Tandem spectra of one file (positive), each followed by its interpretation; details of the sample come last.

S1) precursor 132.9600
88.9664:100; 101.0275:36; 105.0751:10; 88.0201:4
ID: Reads as inorganic or metal-containing ion. A better scan would help confirm this. It comes off at 556 s.

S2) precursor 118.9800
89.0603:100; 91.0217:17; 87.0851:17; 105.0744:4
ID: Reads as inorganic or metal-containing ion. A better scan would help confirm this. It comes off at 703 s.

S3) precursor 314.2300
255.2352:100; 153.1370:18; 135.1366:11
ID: Tentative composition C17H32NO4+. A better scan would help confirm this. Much of the strong signal is not assigned to this ion. It comes off at 645 s.

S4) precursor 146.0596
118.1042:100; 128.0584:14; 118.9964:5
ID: Tentative composition C9H8NO+. A better scan would help confirm this. Much of the strong signal is not assigned to this ion. It comes off at 540 s.

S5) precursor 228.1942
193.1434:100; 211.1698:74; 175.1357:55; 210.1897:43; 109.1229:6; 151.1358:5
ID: Tentative composition C13H26NO2+. A better scan would help confirm this. Much of the strong signal is not assigned to this ion. It comes off at 662 s.

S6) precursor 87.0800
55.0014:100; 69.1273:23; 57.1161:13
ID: Tentative composition C5H11O+. Much of the strong signal is not assigned to this ion. It comes off at 706 s.

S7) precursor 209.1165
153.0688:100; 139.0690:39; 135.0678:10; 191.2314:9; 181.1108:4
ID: Composition C12H17O3+; not identified further. A better scan would help confirm this. It comes off at 689 s.

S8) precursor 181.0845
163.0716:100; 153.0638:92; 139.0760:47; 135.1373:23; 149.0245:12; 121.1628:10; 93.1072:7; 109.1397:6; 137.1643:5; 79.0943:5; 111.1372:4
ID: Tentative composition C10H13O3+. A better scan would help confirm this. It comes off at 663 s.

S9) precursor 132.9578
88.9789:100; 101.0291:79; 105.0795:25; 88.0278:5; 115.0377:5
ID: Reads as inorganic or metal-containing ion. A better scan would help confirm this. It comes off at 575 s.

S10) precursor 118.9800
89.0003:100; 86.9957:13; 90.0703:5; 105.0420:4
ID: Reads as inorganic or metal-containing ion. A better scan would help confirm this. It comes off at 613 s.

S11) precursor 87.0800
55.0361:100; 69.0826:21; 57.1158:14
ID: Tentative composition C5H11O+. Much of the strong signal is not assigned to this ion. It comes off at 704 s.

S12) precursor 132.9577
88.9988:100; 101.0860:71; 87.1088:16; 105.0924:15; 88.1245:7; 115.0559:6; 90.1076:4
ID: Reads as inorganic or metal-containing ion. A better scan would help confirm this. It comes off at 543 s.

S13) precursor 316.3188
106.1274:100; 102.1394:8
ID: Tentative composition C19H42NO2+. A better scan would help confirm this. Much of the strong signal is not assigned to this ion. It comes off at 669 s.

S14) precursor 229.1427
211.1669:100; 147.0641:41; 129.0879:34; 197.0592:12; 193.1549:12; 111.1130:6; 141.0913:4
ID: Tentative composition C12H21O4+. A better scan would help confirm this. Much of the strong signal is not assigned to this ion. It comes off at 546 s.

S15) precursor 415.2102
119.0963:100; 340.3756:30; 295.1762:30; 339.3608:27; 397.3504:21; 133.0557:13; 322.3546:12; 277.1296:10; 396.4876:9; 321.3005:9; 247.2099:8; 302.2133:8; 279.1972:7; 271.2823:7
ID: Tentative composition C24H31O6+. A better scan would help confirm this. Much of the strong signal is not assigned to this ion. It comes off at 697 s.

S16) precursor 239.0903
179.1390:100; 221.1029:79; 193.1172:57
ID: Tentative composition C12H15O5+. A better scan would help confirm this. Much of the strong signal is not assigned to this ion. It comes off at 617 s.

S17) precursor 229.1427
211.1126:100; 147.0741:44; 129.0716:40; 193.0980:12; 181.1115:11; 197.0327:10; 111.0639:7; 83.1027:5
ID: Tentative composition C12H21O4+. A better scan would help confirm this. Much of the strong signal is not assigned to this ion. It comes off at 571 s.

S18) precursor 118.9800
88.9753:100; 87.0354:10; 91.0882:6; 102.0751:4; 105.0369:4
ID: Reads as inorganic or metal-containing ion. A better scan would help confirm this. It comes off at 550 s.

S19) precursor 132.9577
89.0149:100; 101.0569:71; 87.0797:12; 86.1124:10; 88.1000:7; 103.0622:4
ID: Reads as inorganic or metal-containing ion. A better scan would help confirm this. It comes off at 596 s.

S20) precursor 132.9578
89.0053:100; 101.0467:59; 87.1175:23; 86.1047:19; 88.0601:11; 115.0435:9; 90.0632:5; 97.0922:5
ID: Reads as inorganic or metal-containing ion. A better scan would help confirm this. It comes off at 512 s.

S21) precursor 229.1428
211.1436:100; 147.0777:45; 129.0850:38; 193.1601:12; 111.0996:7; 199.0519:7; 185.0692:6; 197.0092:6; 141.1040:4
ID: Tentative composition C12H21O4+. Much of the strong signal is not assigned to this ion. It comes off at 514 s.

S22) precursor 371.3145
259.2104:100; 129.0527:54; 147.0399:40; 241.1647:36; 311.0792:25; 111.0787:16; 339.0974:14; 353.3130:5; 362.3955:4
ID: Tentative composition C22H43O4+. A better scan would help confirm this. Much of the strong signal is not assigned to this ion. It comes off at 700 s.

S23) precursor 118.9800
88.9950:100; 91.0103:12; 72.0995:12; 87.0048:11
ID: Reads as inorganic or metal-containing ion. A better scan would help confirm this. It comes off at 513 s.

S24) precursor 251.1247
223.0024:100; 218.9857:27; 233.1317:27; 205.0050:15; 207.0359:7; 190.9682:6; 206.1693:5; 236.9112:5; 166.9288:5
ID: Tentative composition C12H20NaO4+. Another ion of the same compound would help confirm this. Much of the strong signal is not assigned to this ion. It comes off at 515 s.

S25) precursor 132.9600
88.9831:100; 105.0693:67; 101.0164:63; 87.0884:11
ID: Reads as inorganic or metal-containing ion. A better scan would help confirm this. It comes off at 627 s.

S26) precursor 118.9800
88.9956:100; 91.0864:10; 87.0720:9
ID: Reads as inorganic or metal-containing ion. A better scan would help confirm this. It comes off at 580 s.

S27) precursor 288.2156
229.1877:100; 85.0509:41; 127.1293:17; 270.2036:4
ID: Tentative composition C15H30NO4+. A better scan would help confirm this. Much of the strong signal is not assigned to this ion. It comes off at 625 s.

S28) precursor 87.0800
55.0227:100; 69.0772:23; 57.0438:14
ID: Tentative composition C5H11O+. A better scan would help confirm this. Much of the strong signal is not assigned to this ion. It comes off at 703 s.

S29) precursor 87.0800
55.0550:100 = C4H7+ (loss of CH4O); 69.0791:22; 57.0505:12
ID: Tentative composition C5H11O+. It comes off at 705 s.

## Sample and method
Source: Homo sapiens
Mass spectrometer: LTQ Orbitrap Velos (Thermo Scientific)
Preparation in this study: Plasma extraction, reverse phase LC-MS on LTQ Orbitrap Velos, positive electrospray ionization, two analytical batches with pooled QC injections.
Run details: material: maternal plasma
Study: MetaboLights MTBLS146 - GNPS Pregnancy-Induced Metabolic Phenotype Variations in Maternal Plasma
Keywords: Homo sapiens
Accession: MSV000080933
